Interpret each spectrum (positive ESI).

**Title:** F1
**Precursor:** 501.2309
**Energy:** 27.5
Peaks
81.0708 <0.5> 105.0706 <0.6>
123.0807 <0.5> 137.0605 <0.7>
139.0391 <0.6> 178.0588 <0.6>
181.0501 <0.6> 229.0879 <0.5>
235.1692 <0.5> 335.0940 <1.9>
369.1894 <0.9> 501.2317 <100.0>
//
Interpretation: Tentative composition C22H38NaO11+.
Peaks:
- 81.0708 C6H9+
- 105.0706 C8H9+
- 123.0807 C8H11O+
- 137.0605 C8H9O2+
- 139.0391 C7H7O3+
- 181.0501 C9H9O4+
- 235.1692 C15H23O2+
- 335.0940 C11H20NaO10+ (loss of C11H18O)
- 369.1894 C17H30NaO7+ (loss of C5H8O4)
- 501.2317 C22H38NaO11+ precursor

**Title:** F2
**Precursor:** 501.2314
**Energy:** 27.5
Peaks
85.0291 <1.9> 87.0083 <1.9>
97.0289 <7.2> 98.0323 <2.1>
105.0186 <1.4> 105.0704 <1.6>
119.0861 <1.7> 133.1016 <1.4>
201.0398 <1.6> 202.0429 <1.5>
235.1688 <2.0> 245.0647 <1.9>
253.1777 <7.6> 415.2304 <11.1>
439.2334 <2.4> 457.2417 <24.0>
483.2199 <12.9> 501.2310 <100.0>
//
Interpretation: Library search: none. No confident formula. Mass differences fit H2O to 483.2199, CO2 to 457.2417, C3H2O3 to 415.2304. Low-mass fragments fit 133.1016 C10H13+, 119.0861 C9H11+, 105.0704 C8H9+, 105.0186 C3H5O4+, 97.0289 C5H5O2+.

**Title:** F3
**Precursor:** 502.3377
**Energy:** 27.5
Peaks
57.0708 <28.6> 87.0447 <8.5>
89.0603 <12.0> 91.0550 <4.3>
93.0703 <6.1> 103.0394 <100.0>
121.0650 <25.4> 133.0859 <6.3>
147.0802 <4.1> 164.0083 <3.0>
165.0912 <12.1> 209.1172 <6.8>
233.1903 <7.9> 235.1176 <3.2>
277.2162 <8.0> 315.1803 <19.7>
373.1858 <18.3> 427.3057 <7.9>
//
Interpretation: Tentatively CC(C)(C)CC(C)(C)c1ccc(OCCOCCOCCOCCOCCOCC(=O)O)cc1 (C26H44O8, [M+NH4]+).
Possible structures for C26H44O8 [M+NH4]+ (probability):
- 0.51 CC(C)(C)CC(C)(C)c1ccc(OCCOCCOCCOCCOCCOCC(=O)O)cc1
- 0.12 CCCCCCCCc1ccc(OCCOCCOCCOCCOCCOCC(=O)O)cc1
- 0.03 CCCCCC(C)(C)c1ccc(OCCOCCOCCOCCOCCOCC(=O)O)cc1
- 0.34 something else
Peaks:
- 57.0708 C4H9+
- 87.0447 C4H7O2+
- 89.0603 C4H9O2+
- 91.0550 C7H7+
- 93.0703 C7H9+
- 103.0394 C4H7O3+
- 121.0650 C8H9O+
- 133.0859 C6H13O3+
- 147.0802 C10H11O+
- 165.0912 C10H13O2+
- 209.1172 C12H17O3+
- 233.1903 C16H25O+
- 277.2162 C18H29O2+
- 315.1803 C16H27O6+ (loss of C10H21NO2)
- 373.1858 C18H29O8+ (loss of C8H19N)
- 427.3057 C24H43O6+ (loss of C2H5NO2)

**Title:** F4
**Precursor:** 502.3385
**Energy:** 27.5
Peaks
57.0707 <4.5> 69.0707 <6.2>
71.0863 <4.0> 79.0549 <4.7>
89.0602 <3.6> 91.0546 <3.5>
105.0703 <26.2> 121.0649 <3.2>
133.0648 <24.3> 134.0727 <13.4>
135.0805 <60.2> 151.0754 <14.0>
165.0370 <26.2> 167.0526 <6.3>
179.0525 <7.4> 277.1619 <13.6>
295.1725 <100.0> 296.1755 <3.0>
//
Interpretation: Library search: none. Formula candidates: C27H52NO3S2+, score 0.76. If right, neutral C27H51NO3S2, [M+H]+. Under C27H52NO3S2+: fragment formulas: 295.1725 C17H27O2S+, 179.0525 C10H11OS+, 167.0526 C9H11OS+, 165.0370 C9H9OS+, 151.0754 C9H11O2+, 135.0805 C9H11O+, 133.0648 C9H9O+, 105.0703 C8H9+, 79.0549 C6H7+, 71.0863 C5H11+, 69.0707 C5H9+, 57.0707 C4H9+.

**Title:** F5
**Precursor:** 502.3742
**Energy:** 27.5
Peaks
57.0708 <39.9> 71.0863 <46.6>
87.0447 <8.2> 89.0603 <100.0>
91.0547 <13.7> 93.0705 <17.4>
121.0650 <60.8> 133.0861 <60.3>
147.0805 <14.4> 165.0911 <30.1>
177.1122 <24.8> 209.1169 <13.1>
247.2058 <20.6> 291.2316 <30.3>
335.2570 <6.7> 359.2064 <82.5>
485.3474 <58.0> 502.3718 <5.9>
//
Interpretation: Tentatively CCCCCCCCCc1ccc(OCCOCCOCCOCCOCCOCCO)cc1 or a related isomer (C27H48O7, [M+NH4]+). Likely class: Benzene and substituted derivatives.
Possible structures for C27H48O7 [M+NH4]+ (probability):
- 0.21 CCCCCCC(C)(C)c1ccc(OCCOCCOCCOCCOCCOCCO)cc1
- 0.14 CCCCCCCCCc1ccc(OCCOCCOCCOCCOCCOCCO)cc1
- 0.65 something else
Peaks:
- 57.0708 C4H9+
- 71.0863 C5H11+
- 87.0447 C4H7O2+
- 91.0547 C7H7+
- 93.0705 C7H9+
- 121.0650 C8H9O+
- 147.0805 C10H11O+
- 165.0911 C10H13O2+
- 209.1169 C12H17O3+
- 247.2058 C17H27O+
- 359.2064 C18H31O7+ (loss of C9H21N)
- 485.3474 C27H49O7+ (loss of NH3)
- 502.3718 C27H52NO7+ precursor

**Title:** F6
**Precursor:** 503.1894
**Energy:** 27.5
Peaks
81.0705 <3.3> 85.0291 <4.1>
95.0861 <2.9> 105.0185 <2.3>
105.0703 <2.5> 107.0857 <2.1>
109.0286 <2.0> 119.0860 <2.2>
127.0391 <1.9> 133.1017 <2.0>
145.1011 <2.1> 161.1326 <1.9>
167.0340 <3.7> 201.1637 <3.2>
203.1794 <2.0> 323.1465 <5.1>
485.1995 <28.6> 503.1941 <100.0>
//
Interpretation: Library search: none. No confident formula. Low-mass fragments fit 161.1326 C12H17+, 145.1011 C11H13+, 133.1017 C10H13+, 127.0391 C6H7O3+, 119.0860 C9H11+, 109.0286 C6H5O2+, 107.0857 C8H11+, 105.0703 C8H9+, 105.0185 C3H5O4+, 95.0861 C7H11+.

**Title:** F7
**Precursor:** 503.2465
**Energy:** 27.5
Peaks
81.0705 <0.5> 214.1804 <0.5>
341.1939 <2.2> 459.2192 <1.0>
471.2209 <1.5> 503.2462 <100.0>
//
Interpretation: C22H40NaO11+; most likely C22H40O11 as [M+Na]+. No structure assigned.
Peaks:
- 81.0705 C6H9+
- 341.1939 C16H30NaO6+ (loss of C6H10O5)
- 459.2192 C20H36NaO10+ (loss of C2H4O)
- 471.2209 C21H36NaO10+ (loss of CH4O)
- 503.2462 C22H40NaO11+ precursor

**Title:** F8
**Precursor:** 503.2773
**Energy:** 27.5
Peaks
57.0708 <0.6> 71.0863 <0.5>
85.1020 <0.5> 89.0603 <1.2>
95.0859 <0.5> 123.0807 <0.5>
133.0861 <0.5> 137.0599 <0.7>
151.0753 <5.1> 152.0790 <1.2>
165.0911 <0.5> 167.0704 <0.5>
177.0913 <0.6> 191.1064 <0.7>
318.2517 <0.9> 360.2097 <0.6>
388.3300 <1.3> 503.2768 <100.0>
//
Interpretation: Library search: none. No confident formula. Low-mass fragments fit 167.0704 C9H11O3+, 165.0911 C10H13O2+, 137.0599 C8H9O2+, 133.0861 C6H13O3+, 123.0807 C8H11O+, 95.0859 C7H11+.

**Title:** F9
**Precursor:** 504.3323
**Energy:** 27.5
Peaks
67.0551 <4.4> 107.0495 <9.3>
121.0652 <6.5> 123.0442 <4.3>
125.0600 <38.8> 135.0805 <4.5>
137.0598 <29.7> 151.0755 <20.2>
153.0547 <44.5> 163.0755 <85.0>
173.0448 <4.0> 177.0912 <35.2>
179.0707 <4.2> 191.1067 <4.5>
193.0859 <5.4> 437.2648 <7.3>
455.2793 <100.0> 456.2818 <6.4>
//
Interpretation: Tentative composition C29H46NO6+.
Peaks:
- 67.0551 C5H7+
- 107.0495 C7H7O+
- 121.0652 C8H9O+
- 123.0442 C7H7O2+
- 125.0600 C7H9O2+
- 135.0805 C9H11O+
- 137.0598 C8H9O2+
- 151.0755 C9H11O2+
- 153.0547 C8H9O3+
- 163.0755 C10H11O2+
- 173.0448 C7H9O5+
- 177.0912 C11H13O2+
- 179.0707 C10H11O3+
- 191.1067 C12H15O2+
- 193.0859 C11H13O3+
- 455.2793 C28H39O5+ (loss of CH7NO)

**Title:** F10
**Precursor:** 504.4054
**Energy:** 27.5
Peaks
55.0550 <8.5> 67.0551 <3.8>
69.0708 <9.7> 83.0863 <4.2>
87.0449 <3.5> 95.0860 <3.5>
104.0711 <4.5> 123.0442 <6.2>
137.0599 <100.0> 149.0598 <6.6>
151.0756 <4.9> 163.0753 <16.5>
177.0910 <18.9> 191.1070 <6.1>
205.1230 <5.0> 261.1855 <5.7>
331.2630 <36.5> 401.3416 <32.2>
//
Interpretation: Tentative composition C31H54NO4+.
Peaks:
- 55.0550 C4H7+
- 69.0708 C5H9+
- 83.0863 C6H11+
- 104.0711 C4H10NO2+
- 123.0442 C7H7O2+
- 137.0599 C8H9O2+
- 149.0598 C9H9O2+
- 151.0756 C9H11O2+
- 163.0753 C10H11O2+
- 177.0910 C11H13O2+
- 191.1070 C12H15O2+
- 205.1230 C13H17O2+
- 261.1855 C17H25O2+
- 331.2630 C22H35O2+ (loss of C9H19NO2)
- 401.3416 C27H45O2+ (loss of C4H9NO2)

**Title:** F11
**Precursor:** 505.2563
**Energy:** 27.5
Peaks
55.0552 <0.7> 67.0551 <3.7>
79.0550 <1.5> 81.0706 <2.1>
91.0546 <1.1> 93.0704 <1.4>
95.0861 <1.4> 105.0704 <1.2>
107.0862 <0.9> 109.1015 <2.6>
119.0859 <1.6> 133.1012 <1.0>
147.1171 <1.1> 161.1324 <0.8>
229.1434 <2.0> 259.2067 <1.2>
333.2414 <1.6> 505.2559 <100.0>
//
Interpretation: Likely the lipid LPG 18:4 (C24H41O9P, [M+H]+).
Peaks:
- 55.0552 C4H7+
- 67.0551 C5H7+
- 79.0550 C6H7+
- 81.0706 C6H9+
- 91.0546 C7H7+
- 93.0704 C7H9+
- 95.0861 C7H11+
- 105.0704 C8H9+
- 107.0862 C8H11+
- 109.1015 C8H13+
- 119.0859 C9H11+
- 133.1012 C10H13+
- 147.1171 C11H15+
- 161.1324 C12H17+
- 229.1434 C12H21O4+
- 259.2067 C18H27O+
- 505.2559 C24H42O9P+ precursor

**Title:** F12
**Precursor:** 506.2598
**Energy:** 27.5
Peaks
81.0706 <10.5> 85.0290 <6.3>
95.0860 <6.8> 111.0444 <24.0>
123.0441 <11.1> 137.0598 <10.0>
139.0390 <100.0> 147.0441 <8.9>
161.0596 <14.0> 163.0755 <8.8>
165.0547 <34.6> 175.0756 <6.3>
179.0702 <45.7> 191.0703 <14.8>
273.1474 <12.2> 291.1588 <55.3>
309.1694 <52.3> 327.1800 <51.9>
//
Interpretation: Tentative composition C23H40NO11+.
Peaks:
- 81.0706 C6H9+
- 85.0290 C4H5O2+
- 95.0860 C7H11+
- 111.0444 C6H7O2+
- 123.0441 C7H7O2+
- 137.0598 C8H9O2+
- 139.0390 C7H7O3+
- 147.0441 C9H7O2+
- 161.0596 C10H9O2+
- 163.0755 C10H11O2+
- 165.0547 C9H9O3+
- 175.0756 C11H11O2+
- 179.0702 C10H11O3+
- 191.0703 C11H11O3+
- 309.1694 C17H25O5+ (loss of C6H15NO6)
- 327.1800 C17H27O6+ (loss of C6H13NO5)

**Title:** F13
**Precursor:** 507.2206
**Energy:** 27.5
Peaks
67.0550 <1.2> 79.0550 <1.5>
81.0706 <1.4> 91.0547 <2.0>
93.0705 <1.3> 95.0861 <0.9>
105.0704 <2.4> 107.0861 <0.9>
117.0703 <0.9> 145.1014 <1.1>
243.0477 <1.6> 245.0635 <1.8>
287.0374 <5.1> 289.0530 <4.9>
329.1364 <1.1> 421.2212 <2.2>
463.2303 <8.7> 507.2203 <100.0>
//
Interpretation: Tentative composition C24H36NaO10+.
Peaks:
- 67.0550 C5H7+
- 79.0550 C6H7+
- 81.0706 C6H9+
- 91.0547 C7H7+
- 93.0705 C7H9+
- 95.0861 C7H11+
- 105.0704 C8H9+
- 107.0861 C8H11+
- 117.0703 C9H9+
- 145.1014 C11H13+
- 243.0477 C8H12NaO7+
- 245.0635 C8H14NaO7+
- 287.0374 C9H12NaO9+
- 289.0530 C9H14NaO9+
- 329.1364 C17H22NaO5+ (loss of C7H14O5)
- 463.2303 C23H36NaO8+ (loss of CO2)
- 507.2203 C24H36NaO10+ precursor

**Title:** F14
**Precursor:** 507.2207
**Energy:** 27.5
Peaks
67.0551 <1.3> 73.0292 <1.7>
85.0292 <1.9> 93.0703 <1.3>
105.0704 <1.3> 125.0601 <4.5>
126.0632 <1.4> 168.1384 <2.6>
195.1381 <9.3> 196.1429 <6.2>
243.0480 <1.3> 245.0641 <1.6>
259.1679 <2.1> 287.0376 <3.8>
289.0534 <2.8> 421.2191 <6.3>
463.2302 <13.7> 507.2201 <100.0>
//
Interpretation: Tentative composition C24H36NaO10+. Likely class: Prenol lipids.
Peaks:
- 67.0551 C5H7+
- 73.0292 C3H5O2+
- 85.0292 C4H5O2+
- 93.0703 C7H9+
- 105.0704 C8H9+
- 125.0601 C7H9O2+
- 195.1381 C12H19O2+
- 243.0480 C8H12NaO7+
- 245.0641 C8H14NaO7+
- 259.1679 C15H24NaO2+
- 287.0376 C9H12NaO9+
- 289.0534 C9H14NaO9+
- 421.2191 C21H34NaO7+ (loss of C3H2O3)
- 463.2302 C23H36NaO8+ (loss of CO2)
- 507.2201 C24H36NaO10+ precursor

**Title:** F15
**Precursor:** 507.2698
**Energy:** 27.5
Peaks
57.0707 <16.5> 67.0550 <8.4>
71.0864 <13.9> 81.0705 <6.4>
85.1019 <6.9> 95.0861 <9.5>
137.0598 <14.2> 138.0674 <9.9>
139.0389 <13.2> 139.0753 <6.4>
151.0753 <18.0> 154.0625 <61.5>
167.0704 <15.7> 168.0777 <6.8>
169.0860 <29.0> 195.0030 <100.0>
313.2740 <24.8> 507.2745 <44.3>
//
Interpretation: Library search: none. Formula candidates: C22H45NaO9P+, score 0.54. If right, neutral C22H45O9P, [M+Na]+. Under C22H45NaO9P+: peaks explained: 313.2740 C19H37O3+, 195.0030 C3H9NaO6P+, 169.0860 C9H13O3+, 167.0704 C9H11O3+, 151.0753 C9H11O2+, 139.0753 C8H11O2+, 139.0389 C7H7O3+, 137.0598 C8H9O2+, 95.0861 C7H11+, 85.1019 C6H13+, 81.0705 C6H9+, 71.0864 C5H11+, 67.0550 C5H7+, 57.0707 C4H9+.

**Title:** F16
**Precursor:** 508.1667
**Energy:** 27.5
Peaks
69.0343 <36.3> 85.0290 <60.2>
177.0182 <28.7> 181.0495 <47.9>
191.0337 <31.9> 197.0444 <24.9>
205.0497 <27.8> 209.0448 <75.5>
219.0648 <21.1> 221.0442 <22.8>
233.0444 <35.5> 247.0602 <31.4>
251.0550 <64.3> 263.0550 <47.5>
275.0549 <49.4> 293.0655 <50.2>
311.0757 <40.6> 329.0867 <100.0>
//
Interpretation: Tentatively COc1c(O)cc2c(c1O)C1OC(COC3OC(CO)C(O)C(O)C3O)C(O)C(O)C1OC2=O or a related isomer (C20H26O14, [M+NH4]+).
Possible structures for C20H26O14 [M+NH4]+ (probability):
- 0.26 COc1c(O)cc2c(c1O)C1OC(COC3OC(CO)C(O)C(O)C3O)C(O)C(O)C1OC2=O
- 0.74 something else
Peaks:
- 69.0343 C4H5O+
- 85.0290 C4H5O2+
- 177.0182 C9H5O4+
- 181.0495 C9H9O4+
- 191.0337 C10H7O4+
- 197.0444 C9H9O5+
- 205.0497 C11H9O4+
- 209.0448 C10H9O5+
- 219.0648 C12H11O4+
- 221.0442 C11H9O5+
- 233.0444 C12H9O5+
- 247.0602 C13H11O5+
- 251.0550 C12H11O6+
- 263.0550 C13H11O6+
- 275.0549 C14H11O6+
- 311.0757 C14H15O8+ (loss of C6H15NO6)
- 329.0867 C14H17O9+ (loss of C6H13NO5)

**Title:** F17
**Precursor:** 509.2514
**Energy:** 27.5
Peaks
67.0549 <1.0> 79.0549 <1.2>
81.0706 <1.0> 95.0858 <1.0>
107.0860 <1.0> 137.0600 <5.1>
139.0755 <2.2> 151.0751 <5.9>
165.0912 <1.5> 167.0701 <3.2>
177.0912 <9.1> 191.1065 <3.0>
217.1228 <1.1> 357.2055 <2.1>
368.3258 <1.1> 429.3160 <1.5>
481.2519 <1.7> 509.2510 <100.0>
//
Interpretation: Tentative composition C28H38NaO7+.
Peaks:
- 67.0549 C5H7+
- 79.0549 C6H7+
- 81.0706 C6H9+
- 95.0858 C7H11+
- 107.0860 C8H11+
- 137.0600 C8H9O2+
- 139.0755 C8H11O2+
- 151.0751 C9H11O2+
- 165.0912 C10H13O2+
- 167.0701 C9H11O3+
- 177.0912 C11H13O2+
- 191.1065 C12H15O2+
- 217.1228 C14H17O2+
- 357.2055 C22H29O4+ (loss of C6H9NaO3)
- 509.2510 C28H38NaO7+ precursor

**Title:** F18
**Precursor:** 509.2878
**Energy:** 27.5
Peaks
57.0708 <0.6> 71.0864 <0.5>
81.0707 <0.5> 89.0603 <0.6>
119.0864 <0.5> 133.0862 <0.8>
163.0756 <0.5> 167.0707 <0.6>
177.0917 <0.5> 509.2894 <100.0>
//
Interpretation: Tentative composition C29H42NaO6+.
Peaks:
- 57.0708 C4H9+
- 71.0864 C5H11+
- 81.0707 C6H9+
- 119.0864 C9H11+
- 163.0756 C10H11O2+
- 167.0707 C9H11O3+
- 177.0917 C11H13O2+
- 509.2894 C29H42NaO6+ precursor

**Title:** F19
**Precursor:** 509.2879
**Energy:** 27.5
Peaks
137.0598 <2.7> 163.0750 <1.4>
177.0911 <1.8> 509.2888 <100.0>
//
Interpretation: Tentative composition C29H42NaO6+.
Peaks:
- 137.0598 C8H9O2+
- 163.0750 C10H11O2+
- 177.0911 C11H13O2+
- 509.2888 C29H42NaO6+ precursor

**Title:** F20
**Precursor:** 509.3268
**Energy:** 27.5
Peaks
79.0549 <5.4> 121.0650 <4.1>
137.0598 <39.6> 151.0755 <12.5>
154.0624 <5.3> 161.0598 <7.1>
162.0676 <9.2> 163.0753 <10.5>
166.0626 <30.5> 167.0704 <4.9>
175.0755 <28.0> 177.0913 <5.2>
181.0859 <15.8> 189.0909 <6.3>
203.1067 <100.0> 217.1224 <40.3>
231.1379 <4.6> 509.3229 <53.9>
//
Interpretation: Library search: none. Formula candidates: C32H45O5+, score 0.74. Under C32H45O5+: peaks explained: 231.1379 C15H19O2+, 217.1224 C14H17O2+, 203.1067 C13H15O2+, 189.0909 C12H13O2+, 181.0859 C10H13O3+, 177.0913 C11H13O2+, 175.0755 C11H11O2+, 167.0704 C9H11O3+, 163.0753 C10H11O2+, 161.0598 C10H9O2+, 151.0755 C9H11O2+, 137.0598 C8H9O2+, 121.0650 C8H9O+, 79.0549 C6H7+.

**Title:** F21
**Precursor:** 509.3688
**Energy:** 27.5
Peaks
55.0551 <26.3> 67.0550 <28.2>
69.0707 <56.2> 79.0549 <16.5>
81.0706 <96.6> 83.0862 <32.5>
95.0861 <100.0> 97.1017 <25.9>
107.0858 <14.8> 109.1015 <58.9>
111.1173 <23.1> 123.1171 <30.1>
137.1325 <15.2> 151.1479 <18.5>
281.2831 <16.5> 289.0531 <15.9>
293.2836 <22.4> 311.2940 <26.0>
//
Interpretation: Tentative composition C26H53O9+.
Peaks:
- 55.0551 C4H7+
- 67.0550 C5H7+
- 69.0707 C5H9+
- 79.0549 C6H7+
- 81.0706 C6H9+
- 83.0862 C6H11+
- 95.0861 C7H11+
- 97.1017 C7H13+
- 107.0858 C8H11+
- 109.1015 C8H13+
- 111.1173 C8H15+
- 123.1171 C9H15+
- 137.1325 C10H17+
- 151.1479 C11H19+
- 281.2831 C19H37O+
- 311.2940 C20H39O2+ (loss of C6H14O7)

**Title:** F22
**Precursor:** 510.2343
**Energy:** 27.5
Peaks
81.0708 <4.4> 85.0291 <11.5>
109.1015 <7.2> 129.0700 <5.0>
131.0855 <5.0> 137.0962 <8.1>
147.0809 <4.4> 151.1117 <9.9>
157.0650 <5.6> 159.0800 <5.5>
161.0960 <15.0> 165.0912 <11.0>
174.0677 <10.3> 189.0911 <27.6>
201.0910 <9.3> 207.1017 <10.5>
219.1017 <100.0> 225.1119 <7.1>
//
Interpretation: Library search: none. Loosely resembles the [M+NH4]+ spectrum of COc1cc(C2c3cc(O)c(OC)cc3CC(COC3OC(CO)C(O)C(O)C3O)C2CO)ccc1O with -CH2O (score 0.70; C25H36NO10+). Formula candidates: C25H36NO10+, score 0.33. Low-mass fragments fit 165.0912 C10H13O2+, 151.1117 C10H15O+, 137.0962 C9H13O+, 109.1015 C8H13+.

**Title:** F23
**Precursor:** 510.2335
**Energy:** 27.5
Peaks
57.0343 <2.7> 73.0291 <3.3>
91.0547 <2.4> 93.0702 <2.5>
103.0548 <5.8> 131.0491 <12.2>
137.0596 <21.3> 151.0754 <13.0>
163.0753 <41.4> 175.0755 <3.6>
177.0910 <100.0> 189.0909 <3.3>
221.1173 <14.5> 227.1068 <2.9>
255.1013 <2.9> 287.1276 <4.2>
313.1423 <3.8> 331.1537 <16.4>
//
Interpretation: Tentatively COc1cc(C2Oc3c(OC)cc(CCCO)cc3C2COC2OCC(O)C(O)C2O)ccc1O or a related isomer (C25H32O10, [M+NH4]+). Likely class: 2-arylbenzofuran flavonoids.
Possible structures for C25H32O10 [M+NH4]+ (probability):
- 0.37 COc1cc(C2Oc3c(OC)cc(CCCO)cc3C2COC2OCC(O)C(O)C2O)ccc1O
- 0.03 COc1cc(C2Oc3c(OC)cc(CCCO)cc3C2COC2OC(CO)C(O)C2O)ccc1O
- 0.03 COc1cc(C2Oc3c(OC)cc(CCCOC4OCC(O)C(O)C4O)cc3C2CO)ccc1O (in silico)
- 0.57 something else
Peaks:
- 103.0548 C8H7+
- 131.0491 C9H7O+
- 137.0596 C8H9O2+
- 151.0754 C9H11O2+
- 163.0753 C10H11O2+
- 177.0910 C11H13O2+
- 221.1173 C13H17O3+
- 287.1276 C17H19O4+
- 331.1537 C19H23O5+ (loss of C6H13NO5)

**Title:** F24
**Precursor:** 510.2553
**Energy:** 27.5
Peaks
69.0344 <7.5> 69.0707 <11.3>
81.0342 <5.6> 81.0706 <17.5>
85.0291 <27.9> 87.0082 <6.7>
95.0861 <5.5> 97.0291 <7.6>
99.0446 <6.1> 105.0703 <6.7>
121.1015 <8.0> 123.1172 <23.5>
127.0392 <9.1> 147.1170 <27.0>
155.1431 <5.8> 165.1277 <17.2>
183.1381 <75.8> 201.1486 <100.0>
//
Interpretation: C22H40NO12+; most likely C22H36O12 as [M+NH4]+. No structure assigned.
Peaks:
- 69.0344 C4H5O+
- 69.0707 C5H9+
- 81.0342 C5H5O+
- 81.0706 C6H9+
- 85.0291 C4H5O2+
- 87.0082 C3H3O3+
- 95.0861 C7H11+
- 97.0291 C5H5O2+
- 99.0446 C5H7O2+
- 105.0703 C8H9+
- 121.1015 C9H13+
- 123.1172 C9H15+
- 127.0392 C6H7O3+
- 147.1170 C11H15+
- 155.1431 C10H19O+
- 165.1277 C11H17O+
- 183.1381 C11H19O2+
- 201.1486 C11H21O3+

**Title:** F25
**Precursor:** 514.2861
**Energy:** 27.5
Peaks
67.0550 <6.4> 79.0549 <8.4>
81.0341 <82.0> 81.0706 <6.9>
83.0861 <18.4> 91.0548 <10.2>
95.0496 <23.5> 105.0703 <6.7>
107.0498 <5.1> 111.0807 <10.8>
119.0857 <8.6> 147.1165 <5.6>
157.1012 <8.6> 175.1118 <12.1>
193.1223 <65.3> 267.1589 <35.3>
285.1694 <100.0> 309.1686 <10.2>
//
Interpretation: C22H44NO12+; most likely C22H40O12 as [M+NH4]+. No structure assigned.
Peaks:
- 67.0550 C5H7+
- 79.0549 C6H7+
- 81.0341 C5H5O+
- 81.0706 C6H9+
- 83.0861 C6H11+
- 91.0548 C7H7+
- 95.0496 C6H7O+
- 105.0703 C8H9+
- 107.0498 C7H7O+
- 111.0807 C7H11O+
- 119.0857 C9H11+
- 147.1165 C11H15+
- 157.1012 C12H13+
- 175.1118 C12H15O+
- 193.1223 C12H17O2+
- 267.1589 C15H23O4+

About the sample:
Source given for the study: Ardisia japonica
Acquired on: Q Exactive
Study: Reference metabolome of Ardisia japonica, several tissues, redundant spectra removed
